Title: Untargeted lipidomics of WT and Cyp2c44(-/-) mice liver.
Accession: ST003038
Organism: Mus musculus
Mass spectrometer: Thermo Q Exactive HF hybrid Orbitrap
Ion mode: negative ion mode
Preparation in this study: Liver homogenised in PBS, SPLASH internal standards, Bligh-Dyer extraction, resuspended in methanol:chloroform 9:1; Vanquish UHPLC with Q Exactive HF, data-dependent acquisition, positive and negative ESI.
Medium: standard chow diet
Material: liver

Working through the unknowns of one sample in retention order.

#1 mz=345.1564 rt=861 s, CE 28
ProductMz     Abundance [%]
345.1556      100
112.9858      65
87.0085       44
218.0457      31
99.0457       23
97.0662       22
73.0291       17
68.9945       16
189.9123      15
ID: Low-mass fragments fit 99.0457 C5H7O2-, 97.0662 C6H9O-, 87.0085 C3H3O3-, 73.0291 C3H5O2-. The spectrum may be mixed.

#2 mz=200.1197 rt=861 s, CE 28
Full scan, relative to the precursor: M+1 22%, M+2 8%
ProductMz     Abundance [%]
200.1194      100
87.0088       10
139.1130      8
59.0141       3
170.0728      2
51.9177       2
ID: Low-mass fragments fit 170.0728 C10H8N3-, 139.1130 C9H15O-.

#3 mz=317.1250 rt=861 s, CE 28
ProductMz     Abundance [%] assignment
112.9860      100
271.1198      54            C13H19O6-
87.0089       35            C3H3O3-
57.0349       26            C3H5O-
317.1248      25            C14H21O8- (precursor)
99.0458       19            C5H7O2-
59.0143       19            C2H3O2-
300.9779      15
143.0711      15            C7H11O3-
180.9139      14
ID: Ion formula C14H21O8-; adduct and structure open. A better scan would help confirm this. The spectrum may be mixed.

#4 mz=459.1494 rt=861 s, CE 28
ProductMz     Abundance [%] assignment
112.9860      100           C2F3O2-
68.9950       27            CF3-
217.2648      9
79.9768       6
281.2120      5
113.0109      4
270.8975      4
ID: Tentative composition C18H26F3O10-. This ion alone may not settle the call. The spectrum may be mixed.

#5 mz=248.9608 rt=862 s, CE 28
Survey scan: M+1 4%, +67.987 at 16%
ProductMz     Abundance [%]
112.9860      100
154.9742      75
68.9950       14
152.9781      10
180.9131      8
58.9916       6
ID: Likely inorganic or metal-containing ion.

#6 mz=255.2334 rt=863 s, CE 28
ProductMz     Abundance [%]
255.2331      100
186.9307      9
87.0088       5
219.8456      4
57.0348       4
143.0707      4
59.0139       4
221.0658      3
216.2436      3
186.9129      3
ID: Tentative composition C16H31O2-. The spectrum may be mixed.

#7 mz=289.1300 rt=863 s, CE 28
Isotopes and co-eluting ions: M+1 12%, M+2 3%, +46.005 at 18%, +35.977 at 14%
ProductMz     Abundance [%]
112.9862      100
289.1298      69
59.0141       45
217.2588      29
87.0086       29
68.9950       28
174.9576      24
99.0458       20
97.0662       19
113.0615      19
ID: Tentative composition C13H21O7-. A better scan would help confirm this.

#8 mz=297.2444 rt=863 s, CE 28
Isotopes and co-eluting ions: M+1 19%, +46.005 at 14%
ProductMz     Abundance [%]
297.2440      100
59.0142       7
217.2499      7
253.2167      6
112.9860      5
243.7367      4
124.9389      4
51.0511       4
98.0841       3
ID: Tentative composition C18H33O3-.

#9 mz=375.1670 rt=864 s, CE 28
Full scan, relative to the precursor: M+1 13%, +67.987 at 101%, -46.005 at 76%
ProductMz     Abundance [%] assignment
329.1604      100           C16H25O7-
87.0086       76            C3H3O3-
143.0715      54            C7H11O3-
112.9855      53
217.2482      49
57.0346       43            C3H5O-
217.2676      42
113.0615      41            C6H9O2-
97.0665       36            C6H9O-
97.0297       31            C5H5O2-
ID: Tentative composition C17H27O9-. A better scan would help confirm this.

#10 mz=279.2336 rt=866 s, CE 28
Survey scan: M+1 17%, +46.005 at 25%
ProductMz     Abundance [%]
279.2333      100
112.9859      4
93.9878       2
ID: Tentative composition C18H31O2-. A better scan would help confirm this.

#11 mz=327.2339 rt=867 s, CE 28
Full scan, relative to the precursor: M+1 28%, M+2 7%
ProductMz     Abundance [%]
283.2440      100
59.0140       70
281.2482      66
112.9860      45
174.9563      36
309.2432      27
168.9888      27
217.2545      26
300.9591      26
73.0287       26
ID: Tentatively the lipid FA 22:6 (C22H32O2, [M-H]-).

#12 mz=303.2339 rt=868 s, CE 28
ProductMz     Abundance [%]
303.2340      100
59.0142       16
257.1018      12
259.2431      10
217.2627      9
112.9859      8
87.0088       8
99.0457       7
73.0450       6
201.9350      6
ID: Tentative composition C20H31O2-. The spectrum may be mixed.

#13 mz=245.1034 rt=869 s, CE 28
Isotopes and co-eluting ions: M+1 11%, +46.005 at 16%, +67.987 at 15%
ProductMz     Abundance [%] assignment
87.0088       100           C3H3O3-
245.1027      62            C11H17O6- (precursor)
59.0141       38            C2H3O2-
185.0822      30            C9H13O4-
180.9893      18
183.1022      17            C10H15O3-
217.2438      16
112.9856      14
188.9293      12
58.9294       12
ID: Ion formula C11H17O6-; adduct and structure open. A better scan would help confirm this.

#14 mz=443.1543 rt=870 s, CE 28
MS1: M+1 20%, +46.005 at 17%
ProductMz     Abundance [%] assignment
112.9860      100           C2H2NaO4-
68.9948       27
213.9647      19
300.9548      13
107.0159      6
67.9030       6
167.8085      6
ID: Tentative composition C18H28NaO11-. This ion alone may not settle the call.

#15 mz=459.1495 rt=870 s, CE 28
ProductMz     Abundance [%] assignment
112.9860      100           C2F3O2-
68.9949       42            CF3-
217.2567      9
299.3036      7
223.8554      7
ID: Tentative composition C18H26F3O10-. This ion alone may not settle the call. The spectrum may be mixed.

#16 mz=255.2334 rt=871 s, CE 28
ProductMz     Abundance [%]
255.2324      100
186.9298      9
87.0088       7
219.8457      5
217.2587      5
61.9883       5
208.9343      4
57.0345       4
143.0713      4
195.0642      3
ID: Tentative composition C16H31O2-. The spectrum may be mixed.

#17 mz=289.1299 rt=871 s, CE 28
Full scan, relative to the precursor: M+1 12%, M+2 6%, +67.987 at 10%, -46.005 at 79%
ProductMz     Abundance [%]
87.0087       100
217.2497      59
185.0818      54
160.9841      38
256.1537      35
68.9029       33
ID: Ion formula C13H21O7-; adduct and structure open. A better scan would help confirm this. Much of the strong signal is not assigned to this ion.

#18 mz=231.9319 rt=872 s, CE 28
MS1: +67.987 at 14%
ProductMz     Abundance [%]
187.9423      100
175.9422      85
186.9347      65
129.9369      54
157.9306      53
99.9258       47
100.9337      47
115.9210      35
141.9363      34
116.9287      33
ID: Likely inorganic or metal-containing ion.

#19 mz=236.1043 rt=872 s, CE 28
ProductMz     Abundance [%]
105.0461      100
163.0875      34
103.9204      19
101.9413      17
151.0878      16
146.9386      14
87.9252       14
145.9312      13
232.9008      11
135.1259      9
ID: Tentative formulas, best first: C11H14N3O3- (score 0.69, explains 43%). The first would be C11H15N3O3 as [M-H]-. Assuming C11H14N3O3-: fragment formulas: 163.0875 C9H11N2O-, 151.0878 C8H11N2O-, 105.0461 C6H5N2-. The spectrum may be mixed.

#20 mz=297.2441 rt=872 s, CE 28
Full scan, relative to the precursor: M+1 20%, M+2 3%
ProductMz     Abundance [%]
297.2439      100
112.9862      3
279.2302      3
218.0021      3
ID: Tentative composition C18H33O3-.

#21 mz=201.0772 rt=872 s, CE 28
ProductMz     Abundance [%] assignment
139.1131      100
87.0089       95            C3H3O3-
201.0793      67            C9H13O5- (precursor)
59.0141       44            C2H3O2-
57.0347       26            C3H5O-
113.0609      26            C6H9O2-
99.0455       25            C5H7O2-
183.1016      21
157.0876      18            C8H13O3-
97.0409       16
ID: Tentative composition C9H13O5-. A better scan would help confirm this. The spectrum may be mixed.

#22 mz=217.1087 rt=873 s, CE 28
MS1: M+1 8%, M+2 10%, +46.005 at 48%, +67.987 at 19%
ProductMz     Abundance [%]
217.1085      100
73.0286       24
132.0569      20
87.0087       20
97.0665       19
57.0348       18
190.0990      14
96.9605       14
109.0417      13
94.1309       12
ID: Ion formula C10H17O5-; adduct and structure open. A better scan would help confirm this.

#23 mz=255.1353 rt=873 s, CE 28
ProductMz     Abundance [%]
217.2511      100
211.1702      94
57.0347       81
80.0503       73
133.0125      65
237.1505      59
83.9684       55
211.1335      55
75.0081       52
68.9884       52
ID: Tentative composition C12H19N2O4-. A better scan would help confirm this. The spectrum may be mixed.

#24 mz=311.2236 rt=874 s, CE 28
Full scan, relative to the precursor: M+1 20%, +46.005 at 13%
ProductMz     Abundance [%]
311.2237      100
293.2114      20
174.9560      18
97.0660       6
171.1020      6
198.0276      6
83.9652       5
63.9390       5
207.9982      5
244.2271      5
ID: Ion formula C18H31O4-; adduct and structure open.

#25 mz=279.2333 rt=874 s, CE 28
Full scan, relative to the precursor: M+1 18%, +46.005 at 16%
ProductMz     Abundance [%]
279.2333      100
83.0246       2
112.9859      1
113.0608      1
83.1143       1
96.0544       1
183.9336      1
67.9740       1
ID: Tentative composition C18H31O2-.

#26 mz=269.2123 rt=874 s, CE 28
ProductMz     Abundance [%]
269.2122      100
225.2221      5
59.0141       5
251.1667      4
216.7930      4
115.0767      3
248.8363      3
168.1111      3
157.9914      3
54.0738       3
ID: Tentative composition C16H29O3-. The spectrum may be mixed.

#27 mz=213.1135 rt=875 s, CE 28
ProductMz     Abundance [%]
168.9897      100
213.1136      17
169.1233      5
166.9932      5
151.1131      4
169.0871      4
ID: Tentative composition C11H17O4-. This ion alone may not settle the call. Much of the strong signal is not assigned to this ion. The spectrum may be mixed.

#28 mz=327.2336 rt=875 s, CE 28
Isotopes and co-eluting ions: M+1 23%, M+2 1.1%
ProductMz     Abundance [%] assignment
327.2318      100           C22H31O2- (precursor)
283.2436      45            C21H31-
281.2493      25
59.0141       14            C2H3O2-
229.1958      7             C17H25-
309.2475      5
146.9384      4
300.9698      4
190.9288      4
284.2494      4
ID: C22H31O2-; most likely C22H32O2 as [M-H]-. No structure assigned.

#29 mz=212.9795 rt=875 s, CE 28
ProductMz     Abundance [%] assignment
168.9897      100           C3F7-
169.1238      8
169.0876      6
151.1133      5
166.9943      5
139.1132      4
125.0968      4
59.0141       4
68.9949       3
ID: [M-H]- of C4HF7O2; best candidate, uncertain: PFBA, O=C(O)C(F)(F)C(F)(F)C(F)(F)F. The spectrum may be mixed.
Candidates for C4HF7O2 [M-H]-, with the chance of each: PFBA, O=C(O)C(F)(F)C(F)(F)C(F)(F)F (0.57) | not listed (0.43)

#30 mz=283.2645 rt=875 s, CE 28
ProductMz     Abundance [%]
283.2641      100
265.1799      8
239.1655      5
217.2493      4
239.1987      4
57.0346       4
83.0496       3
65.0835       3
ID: Tentative composition C18H35O2-. The spectrum may be mixed.
